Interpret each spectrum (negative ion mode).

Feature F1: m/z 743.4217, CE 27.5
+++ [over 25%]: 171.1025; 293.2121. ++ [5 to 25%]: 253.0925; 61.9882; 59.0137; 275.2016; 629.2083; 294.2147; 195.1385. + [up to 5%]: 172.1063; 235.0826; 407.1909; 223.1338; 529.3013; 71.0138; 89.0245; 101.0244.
Assigned ions: 293.2121 C18H29O3-, 253.0925 C9H17O8-, 171.1025 C9H15O3-, 59.0137 C2H3O2-. Ion formula probably C38H63O14-. Estimated probability 0.80.

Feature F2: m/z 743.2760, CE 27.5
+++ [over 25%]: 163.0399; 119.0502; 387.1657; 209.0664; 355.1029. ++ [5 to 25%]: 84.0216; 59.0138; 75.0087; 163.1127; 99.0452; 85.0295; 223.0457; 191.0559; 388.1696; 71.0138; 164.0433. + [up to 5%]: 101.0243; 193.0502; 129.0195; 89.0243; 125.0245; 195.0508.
Peaks explained: 387.1657 C18H27O9-, 163.0399 C9H7O3-, 119.0502 C8H7O-. Ion formula probably C34H47O18-. Estimated probability 0.83.

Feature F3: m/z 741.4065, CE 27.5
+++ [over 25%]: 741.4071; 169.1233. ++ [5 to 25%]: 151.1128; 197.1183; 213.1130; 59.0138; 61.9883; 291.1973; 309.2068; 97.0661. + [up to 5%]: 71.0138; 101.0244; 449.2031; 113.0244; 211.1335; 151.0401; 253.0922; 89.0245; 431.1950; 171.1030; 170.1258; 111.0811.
Fragment formulas: 291.1973 C18H27O3-, 213.1130 C11H17O4-, 197.1183 C11H17O3-, 169.1233 C10H17O2-, 151.1128 C10H15O-, 59.0138 C2H3O2-. Ion formula probably C38H61O14-. Estimated probability 0.77.

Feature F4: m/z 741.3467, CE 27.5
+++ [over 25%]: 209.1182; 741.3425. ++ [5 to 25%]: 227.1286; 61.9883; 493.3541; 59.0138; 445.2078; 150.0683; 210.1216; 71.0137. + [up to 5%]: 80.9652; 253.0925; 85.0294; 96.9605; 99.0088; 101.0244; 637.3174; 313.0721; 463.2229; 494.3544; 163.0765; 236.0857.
By mass alone: 71.0137 C3H3O2-, 59.0138 C2H3O2-. No formula scored well. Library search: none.

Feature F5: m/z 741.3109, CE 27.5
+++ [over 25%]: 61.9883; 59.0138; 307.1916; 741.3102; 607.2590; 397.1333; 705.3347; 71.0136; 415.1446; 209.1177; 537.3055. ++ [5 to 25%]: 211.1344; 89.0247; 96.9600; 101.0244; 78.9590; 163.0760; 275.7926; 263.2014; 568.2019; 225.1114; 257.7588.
Precursor loses HCl to 705.3347. By mass alone: 89.0247 C3H5O3-, 71.0136 C3H3O2-, 59.0138 C2H3O2-. Possible markers: 89.0247 (lactate). No formula scored well. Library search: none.

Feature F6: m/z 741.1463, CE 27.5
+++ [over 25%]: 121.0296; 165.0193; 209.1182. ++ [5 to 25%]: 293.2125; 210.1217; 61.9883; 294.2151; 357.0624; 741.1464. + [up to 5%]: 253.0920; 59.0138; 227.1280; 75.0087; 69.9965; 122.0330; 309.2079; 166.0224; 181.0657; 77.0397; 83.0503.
Assigned ions: 357.0624 C18H13O8-, 165.0193 C8H5O4-, 121.0296 C7H5O2-, 59.0138 C2H3O2-. Ion formula probably C38H29O16-. Estimated probability 0.77.

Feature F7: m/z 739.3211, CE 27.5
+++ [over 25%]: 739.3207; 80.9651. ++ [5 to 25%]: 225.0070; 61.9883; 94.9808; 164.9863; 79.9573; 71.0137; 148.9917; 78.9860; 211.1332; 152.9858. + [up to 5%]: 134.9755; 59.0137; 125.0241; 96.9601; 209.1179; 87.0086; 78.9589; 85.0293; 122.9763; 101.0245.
By mass alone: 71.0137 C3H3O2-, 59.0137 C2H3O2-. No formula scored well. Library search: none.

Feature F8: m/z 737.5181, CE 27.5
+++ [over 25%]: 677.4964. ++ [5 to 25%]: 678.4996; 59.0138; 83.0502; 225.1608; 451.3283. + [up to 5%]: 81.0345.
Precursor loses C2H4O2 to 677.4964. By mass alone: 83.0502 C5H7O-, 59.0138 C2H3O2-. No formula scored well. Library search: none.

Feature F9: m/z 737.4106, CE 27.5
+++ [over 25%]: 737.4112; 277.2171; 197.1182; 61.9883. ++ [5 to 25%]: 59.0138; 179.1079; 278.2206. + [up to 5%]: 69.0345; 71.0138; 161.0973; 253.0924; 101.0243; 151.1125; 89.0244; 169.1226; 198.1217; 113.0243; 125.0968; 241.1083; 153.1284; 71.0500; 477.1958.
Ion formula probably C39H61O13-. Estimated probability 0.81.

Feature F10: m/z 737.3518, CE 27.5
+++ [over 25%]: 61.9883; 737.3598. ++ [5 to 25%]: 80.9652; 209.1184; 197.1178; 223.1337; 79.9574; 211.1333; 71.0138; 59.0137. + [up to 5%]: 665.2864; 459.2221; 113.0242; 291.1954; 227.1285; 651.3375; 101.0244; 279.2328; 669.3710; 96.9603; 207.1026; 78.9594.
By mass alone: 71.0138 C3H3O2-, 59.0137 C2H3O2-. No formula scored well. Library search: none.

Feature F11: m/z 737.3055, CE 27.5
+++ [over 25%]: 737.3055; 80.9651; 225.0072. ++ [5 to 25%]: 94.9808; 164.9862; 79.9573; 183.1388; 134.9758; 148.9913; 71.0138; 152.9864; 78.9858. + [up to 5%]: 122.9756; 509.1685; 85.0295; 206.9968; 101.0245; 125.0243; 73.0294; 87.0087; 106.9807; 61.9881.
Fragments: 225.0072 C6H9O7S-, 94.9808 CH3O3S-, 80.9651 HO3S-. Ion formula probably C33H53O16S-. Estimated probability 0.77.

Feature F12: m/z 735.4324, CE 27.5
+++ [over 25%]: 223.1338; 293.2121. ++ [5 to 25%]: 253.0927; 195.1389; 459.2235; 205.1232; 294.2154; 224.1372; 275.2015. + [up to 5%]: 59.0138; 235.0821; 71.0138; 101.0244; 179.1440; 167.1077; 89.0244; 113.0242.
Main product ions: 293.2121 C18H29O3-, 223.1338 C13H19O3-. Ion formula probably C40H63O12-. Estimated probability 0.51.

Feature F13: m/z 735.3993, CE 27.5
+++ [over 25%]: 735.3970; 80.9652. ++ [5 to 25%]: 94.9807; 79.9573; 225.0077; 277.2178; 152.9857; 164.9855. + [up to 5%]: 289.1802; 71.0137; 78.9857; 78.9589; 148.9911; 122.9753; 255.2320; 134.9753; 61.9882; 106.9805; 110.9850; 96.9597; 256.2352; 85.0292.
Fragment formulas: 277.2178 C18H29O2-, 225.0077 C6H9O7S-, 94.9807 CH3O3S-, 80.9652 HO3S-. Ion C36H63O13S-, likely [M-H]- of C36H64O13S; structure open. Likely class: Glycerolipids. Estimated probability 0.85.

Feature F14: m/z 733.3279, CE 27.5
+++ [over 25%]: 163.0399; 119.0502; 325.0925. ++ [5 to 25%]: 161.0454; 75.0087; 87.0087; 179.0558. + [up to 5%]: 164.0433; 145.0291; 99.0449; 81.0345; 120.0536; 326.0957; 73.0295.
Tentative formulas, best first: C34H53O17- (score 0.84, explains 89%). If C34H53O17-: main product ions: 325.0925 C15H17O8-, 163.0399 C9H7O3-, 119.0502 C8H7O-. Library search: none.

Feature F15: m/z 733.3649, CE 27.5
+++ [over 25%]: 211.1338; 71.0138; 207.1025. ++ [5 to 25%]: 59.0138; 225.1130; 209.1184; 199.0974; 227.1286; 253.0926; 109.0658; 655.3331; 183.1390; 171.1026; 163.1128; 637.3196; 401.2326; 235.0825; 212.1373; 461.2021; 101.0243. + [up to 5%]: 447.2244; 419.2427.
Tentative formulas, best first: C35H57O16- (score 0.90, explains 90%). If C35H57O16-: main product ions: 211.1338 C12H19O3-, 207.1025 C12H15O3-, 71.0138 C3H3O2-. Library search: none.

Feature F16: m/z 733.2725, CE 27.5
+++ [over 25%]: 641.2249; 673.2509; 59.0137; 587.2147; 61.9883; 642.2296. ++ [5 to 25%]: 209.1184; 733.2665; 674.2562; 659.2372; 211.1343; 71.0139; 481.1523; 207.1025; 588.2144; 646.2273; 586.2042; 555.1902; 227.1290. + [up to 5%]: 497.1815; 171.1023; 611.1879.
Precursor loses C2H4O2 to 673.2509, C6H10O4 to 587.2147. By mass alone: 71.0139 C3H3O2-, 59.0137 C2H3O2-. Tentative formulas, best first: C37H41N4O12- (score 0.23, explains 93%). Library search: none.

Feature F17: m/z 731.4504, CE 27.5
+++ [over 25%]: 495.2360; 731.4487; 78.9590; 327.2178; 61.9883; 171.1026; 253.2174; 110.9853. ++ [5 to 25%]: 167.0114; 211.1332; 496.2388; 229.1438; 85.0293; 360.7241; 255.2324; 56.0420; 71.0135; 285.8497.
Assigned ions: 495.2360 C22H40O10P-, 327.2178 C18H31O5-, 253.2174 C16H29O2-, 171.1026 C9H15O3-, 110.9853 CH4O4P-, 78.9590 O3P-. Ion formula probably C38H68O11P-. Estimated probability 0.66.

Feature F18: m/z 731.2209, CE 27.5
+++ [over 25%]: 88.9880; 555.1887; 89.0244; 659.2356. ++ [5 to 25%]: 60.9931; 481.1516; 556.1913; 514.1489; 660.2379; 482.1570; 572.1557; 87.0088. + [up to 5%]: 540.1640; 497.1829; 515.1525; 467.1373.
Precursor loses C6H8O6 to 555.1887. By mass alone: 89.0244 C3H5O3-, 87.0088 C3H3O3-. Possible markers: 89.0244 (lactate). Tentative formulas, best first: C36H35N4O13- (score 0.12, explains 96%). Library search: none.

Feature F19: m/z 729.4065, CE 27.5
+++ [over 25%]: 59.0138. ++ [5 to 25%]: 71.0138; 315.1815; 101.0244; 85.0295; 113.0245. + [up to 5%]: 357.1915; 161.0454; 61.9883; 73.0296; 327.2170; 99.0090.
Fragment formulas: 71.0138 C3H3O2-, 59.0138 C2H3O2-. Ion C37H61O14-, likely [M+HCOO]- of C36H60O12; structure open. Estimated probability 0.78.

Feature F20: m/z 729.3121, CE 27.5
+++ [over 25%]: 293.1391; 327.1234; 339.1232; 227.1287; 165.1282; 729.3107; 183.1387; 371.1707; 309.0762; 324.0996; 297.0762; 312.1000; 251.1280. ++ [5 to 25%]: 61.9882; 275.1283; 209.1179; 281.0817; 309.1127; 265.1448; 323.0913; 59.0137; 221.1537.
By mass alone: 59.0137 C2H3O2-. No formula scored well. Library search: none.

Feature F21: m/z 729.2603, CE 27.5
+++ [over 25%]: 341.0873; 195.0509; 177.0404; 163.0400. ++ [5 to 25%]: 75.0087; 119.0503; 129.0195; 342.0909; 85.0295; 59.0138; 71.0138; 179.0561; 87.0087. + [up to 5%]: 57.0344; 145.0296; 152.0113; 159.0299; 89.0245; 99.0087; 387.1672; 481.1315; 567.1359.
Fragment formulas: 341.0873 C15H17O9-, 195.0509 C6H11O7-, 177.0404 C6H9O6-, 163.0400 C9H7O3-, 119.0503 C8H7O-, 75.0087 C2H3O3-. Ion formula probably C33H45O18-. Estimated probability 0.74.

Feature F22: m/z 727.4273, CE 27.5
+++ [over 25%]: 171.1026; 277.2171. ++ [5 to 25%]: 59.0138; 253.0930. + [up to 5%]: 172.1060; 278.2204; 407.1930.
By mass alone: 171.1026 C9H15O3-, 59.0138 C2H3O2-. No formula scored well. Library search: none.

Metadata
Species named by the depositors: Robinia pseudoacacia
Acquired on: Q Exactive
Title: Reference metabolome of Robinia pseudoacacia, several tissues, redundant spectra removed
